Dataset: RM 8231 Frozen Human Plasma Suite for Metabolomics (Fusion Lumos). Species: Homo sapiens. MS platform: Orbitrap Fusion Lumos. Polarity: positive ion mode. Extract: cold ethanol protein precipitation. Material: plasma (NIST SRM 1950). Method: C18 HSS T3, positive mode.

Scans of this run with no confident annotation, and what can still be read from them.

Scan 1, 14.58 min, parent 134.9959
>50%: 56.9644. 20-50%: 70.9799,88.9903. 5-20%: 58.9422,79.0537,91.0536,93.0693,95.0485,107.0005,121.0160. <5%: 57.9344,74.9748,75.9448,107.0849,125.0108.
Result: Probably not a sample metabolite as such: calcium adduct ion, CaC2H7O4+. (p = 0.93)

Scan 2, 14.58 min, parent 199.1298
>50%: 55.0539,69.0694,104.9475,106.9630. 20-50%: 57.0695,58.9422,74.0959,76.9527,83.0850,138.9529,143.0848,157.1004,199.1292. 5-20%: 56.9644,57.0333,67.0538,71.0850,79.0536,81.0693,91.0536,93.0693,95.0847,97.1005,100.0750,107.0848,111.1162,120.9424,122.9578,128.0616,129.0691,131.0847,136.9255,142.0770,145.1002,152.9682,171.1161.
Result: Low-mass fragments fit 74.0959 C4H12N+, 71.0850 C5H11+, 57.0695 C4H9+.

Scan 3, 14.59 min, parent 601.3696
>50%: 67.0538 [C5H7+],69.0694 [C5H9+],81.0693 [C6H9+],95.0850 [C7H11+]. 20-50%: 55.0539 [C4H7+],79.0537 [C6H7+],83.0850 [C6H11+],93.0693 [C7H9+],97.1006 [C7H13+],107.0849 [C8H11+],109.1006 [C8H13+],121.1006 [C9H13+],123.1162 [C9H15+],135.1163 [C10H15+]. 5-20%: 57.0695 [C4H9+],71.0850 [C5H11+],85.1006 [C6H13+],91.0536 [C7H7+],97.0643 [C6H9O+],105.0693 [C8H9+],111.1162 [C8H15+],119.0849 [C9H11+],133.1006 [C10H13+],137.1319 [C10H17+],147.1162 [C11H15+],149.1319 [C11H17+],151.1474 [C11H19+],161.1320 [C12H17+],163.1477 [C12H19+],175.1476 [C13H19+],247.2418,263.2369,264.2685,265.2524. <5%: 99.0798 [C6H11O+],111.0800 [C7H11O+].
Result: Best ion formula, uncertain: C33H54NaO8+. The call may need more than this one scan. (p = 0.72)

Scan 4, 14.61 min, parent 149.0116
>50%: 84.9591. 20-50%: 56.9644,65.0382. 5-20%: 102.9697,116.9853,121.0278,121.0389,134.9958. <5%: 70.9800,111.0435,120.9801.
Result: Probably not a sample metabolite as such: calcium adduct ion, CaC3H9O4+. This scan alone may not settle the call. (p = 0.94)

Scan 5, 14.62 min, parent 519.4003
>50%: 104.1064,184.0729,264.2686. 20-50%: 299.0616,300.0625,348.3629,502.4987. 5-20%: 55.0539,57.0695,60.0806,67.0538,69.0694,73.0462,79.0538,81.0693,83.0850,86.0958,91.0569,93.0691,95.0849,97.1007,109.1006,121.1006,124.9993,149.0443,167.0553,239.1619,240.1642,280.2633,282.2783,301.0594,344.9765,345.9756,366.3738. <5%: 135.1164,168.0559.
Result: Likely siloxane background ion. This scan alone may not settle the call. (p = 0.93)

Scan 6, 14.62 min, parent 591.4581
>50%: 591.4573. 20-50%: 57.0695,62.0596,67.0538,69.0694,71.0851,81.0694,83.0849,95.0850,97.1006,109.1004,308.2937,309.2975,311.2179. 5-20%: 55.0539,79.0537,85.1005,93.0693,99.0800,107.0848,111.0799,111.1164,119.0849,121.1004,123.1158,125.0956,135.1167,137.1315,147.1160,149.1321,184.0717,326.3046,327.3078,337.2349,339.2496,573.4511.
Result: Low-mass fragments fit 147.1160 C11H15+, 137.1315 C10H17+, 125.0956 C8H13O+, 123.1158 C9H15+, 121.1004 C9H13+, 119.0849 C9H11+, 111.1164 C8H15+, 111.0799 C7H11O+, 109.1004 C8H13+, 107.0848 C8H11+, 99.0800 C6H11O+, 97.1006 C7H13+, 95.0850 C7H11+, 93.0693 C7H9+, 85.1005 C6H13+, 83.0849 C6H11+, 81.0694 C6H9+, 79.0537 C6H7+, 71.0851 C5H11+, 69.0694 C5H9+, 67.0538 C5H7+, 62.0596 C2H8NO+, 57.0695 C4H9+, 55.0539 C4H7+.

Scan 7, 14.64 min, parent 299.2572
>50%: 57.0694 [C4H9+],69.0693 [C5H9+],225.1012,271.1433. 20-50%: 55.0538 [C4H7+],67.0536 [C5H7+],71.0849 [C5H11+],81.0693 [C6H9+],83.0848 [C6H11+],85.1004 [C6H13+],95.0848 [C7H11+],97.1002 [C7H13+],103.0745 [C5H11O2+],211.1220,212.1293,239.1168,240.1247,257.1273,268.9782. 5-20%: 93.0691 [C7H9+],107.0848 [C8H11+],109.1002 [C8H13+],117.0905 [C6H13O2+],121.1003 [C9H13+],135.1167 [C10H15+],170.0956,194.0975,197.1066,198.1136,211.0865,226.1077,282.1124,282.9940,284.1149,285.0036,285.0304.
Result: Best ion formula, uncertain: C18H35O3+. This scan alone may not settle the call. (p = 0.89).
Chance of each structure for C18H34O3 [M+H]+: FA 18:1+1O, CCCCCCCCC1OC1CCCCCCCC(=O)O 10%; something else 90%

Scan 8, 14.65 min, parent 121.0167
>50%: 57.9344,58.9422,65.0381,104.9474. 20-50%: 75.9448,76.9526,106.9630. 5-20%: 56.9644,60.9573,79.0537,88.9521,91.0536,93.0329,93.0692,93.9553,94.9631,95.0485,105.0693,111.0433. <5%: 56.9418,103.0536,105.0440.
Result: Likely inorganic or metal-containing ion. (p = 0.80)

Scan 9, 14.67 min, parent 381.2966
>50%: 81.0692 [C6H9+]. 20-50%: 57.0694 [C4H9+],71.0849 [C5H11+],95.0847 [C7H11+],157.1003,327.0779. 5-20%: 55.0540 [C4H7+],67.0536 [C5H7+],69.0693 [C5H9+],79.0535 [C6H7+],83.0851 [C6H11+],85.1006 [C6H13+],91.0538 [C7H7+],93.0693 [C7H9+],97.1008 [C7H13+],105.0697 [C8H9+],107.0484 [C7H7O+],107.0847 [C8H11+],109.1006 [C8H13+],121.1006 [C9H13+],123.0412 [C5H8NaO2+],123.1160 [C9H15+],125.0137,133.1000 [C10H13+],135.1158 [C10H15+],145.1001 [C11H13+],147.1164 [C11H15+],149.1320 [C11H17+],159.1161 [C12H15+],163.1111 [C11H15O+],163.1477 [C12H19+],171.1153,175.1110,247.2410 [C18H31+],337.2051,365.3199.
Result: Likely the lipid MG 18:0 (C21H42O4, [M+Na]+). Another ion of the same compound would help confirm this. (p = 0.80)

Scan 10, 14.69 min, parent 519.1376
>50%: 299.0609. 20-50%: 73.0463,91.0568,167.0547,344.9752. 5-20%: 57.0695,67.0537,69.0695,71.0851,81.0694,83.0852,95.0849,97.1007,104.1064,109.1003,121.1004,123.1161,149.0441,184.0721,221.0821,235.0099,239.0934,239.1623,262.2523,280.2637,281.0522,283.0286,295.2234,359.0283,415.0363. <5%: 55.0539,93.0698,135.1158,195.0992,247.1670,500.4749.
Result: Low-mass fragments fit 123.1161 C9H15+, 121.1004 C9H13+, 109.1003 C8H13+, 104.1064 C5H14NO+, 97.1007 C7H13+, 95.0849 C7H11+, 83.0852 C6H11+, 81.0694 C6H9+, 71.0851 C5H11+, 69.0695 C5H9+, 67.0537 C5H7+, 57.0695 C4H9+.

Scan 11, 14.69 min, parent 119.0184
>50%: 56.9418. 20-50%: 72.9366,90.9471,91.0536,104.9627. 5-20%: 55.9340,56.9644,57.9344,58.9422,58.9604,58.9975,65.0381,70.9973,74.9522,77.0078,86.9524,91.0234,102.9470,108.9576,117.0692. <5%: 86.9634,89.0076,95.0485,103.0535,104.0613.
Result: Likely inorganic or metal-containing ion. This scan alone may not settle the call. (p = 0.78)

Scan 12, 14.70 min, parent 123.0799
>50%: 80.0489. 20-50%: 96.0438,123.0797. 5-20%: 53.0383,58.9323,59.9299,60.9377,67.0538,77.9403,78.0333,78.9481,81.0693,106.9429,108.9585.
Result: Best ion formula, uncertain: C8H11O+. This scan alone may not settle the call.

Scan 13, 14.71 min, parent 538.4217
>50%: 104.1066 [C5H14NO+]. 5-20%: 86.0961 [C5H12N+],124.9994 [C2H6O4P+],184.0730 [C5H15NO4P+],538.4225 [C28H61NO6P+ precursor]. <5%: 60.0806 [C3H10N+].
Result: Ion C28H61NO6P+, likely [M+H]+ of C28H60NO6P; structure open. Likely class: Glycerophospholipids. (p = 0.88)

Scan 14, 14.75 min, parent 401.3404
>50%: 97.0641 [C6H9O+],384.3335. 20-50%: 81.0692 [C6H9+],95.0849 [C7H11+],98.0675,177.1266 [C12H17O+],178.1300,366.3243. 5-20%: 57.0695 [C4H9+],69.0694 [C5H9+],71.0850 [C5H11+],83.0849 [C6H11+],85.1008 [C6H13+],96.0882,97.1006 [C7H13+],105.0692 [C8H9+],107.0845 [C8H11+],109.0641 [C7H9O+],109.1005 [C8H13+],111.1163 [C8H15+],119.0848 [C9H11+],121.0640 [C8H9O+],121.1007 [C9H13+],123.1160 [C9H15+],125.0589 [C7H9O2+],147.1160 [C11H15+],149.0955 [C10H13O+],149.1317 [C11H17+],150.0996,159.1164 [C12H15+],160.1196,174.1349,175.1110 [C12H15O+],230.1615,258.1920,326.2875.
Result: Ion C27H45O2+, likely [M+H]+ of C27H44O2; structure open. Likely class: Steroids and steroid derivatives. (p = 0.93).
Chance of each structure for C27H44O2 [M+H]+: 7alpha-Hydroxy-4-cholesten-3-one, CC(C)CCCC(C)C1CCC2C3C(O)C=C4CC(=O)CCC4(C)C3CCC12C 10%; CC(C)CCCC(C)C1CC(O)C2C3CC=C4CC(=O)CCC4(C)C3CCC12C 4%; CC(C)CCCC(C)C1CCC2C3CCC4(O)C=CC(=O)CC4(C)C3CCC12C 3%; something else 83%

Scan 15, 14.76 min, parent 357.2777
>50%: 67.0536 [C5H7+],81.0691 [C6H9+],91.0535 [C7H7+],93.0691 [C7H9+],95.0847 [C7H11+],107.0847 [C8H11+],119.0846 [C9H11+],121.1002 [C9H13+],131.0846 [C10H11+],132.0879,133.1003 [C10H13+],145.1002 [C11H13+],146.1035,147.1158 [C11H15+],159.1158 [C12H15+],160.1192,174.1348,270.2286,294.2285,312.2391. 20-50%: 79.0535 [C6H7+],94.0724,105.0690 [C8H9+],109.1002 [C8H13+],117.0689 [C9H9+],120.0880,122.1037,134.1036,135.1159 [C10H15+],148.1192,161.1313 [C12H17+],162.1348,173.1314 [C13H17+],188.1504,202.1660,216.1817.
Result: Best ion formula, uncertain: C24H37O2+. (p = 0.78)

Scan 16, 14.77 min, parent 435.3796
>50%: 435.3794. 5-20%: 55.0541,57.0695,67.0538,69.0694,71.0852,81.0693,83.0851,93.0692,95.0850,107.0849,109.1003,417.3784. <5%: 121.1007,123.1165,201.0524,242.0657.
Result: Low-mass fragments fit 123.1165 C9H15+, 121.1007 C9H13+, 109.1003 C8H13+, 107.0849 C8H11+, 95.0850 C7H11+, 93.0692 C7H9+, 83.0851 C6H11+, 81.0693 C6H9+, 71.0852 C5H11+, 69.0694 C5H9+, 67.0538 C5H7+, 57.0695 C4H9+, 55.0541 C4H7+. Ranked ion formulas (unconfirmed): C26H52NaO3+, score 0.15.
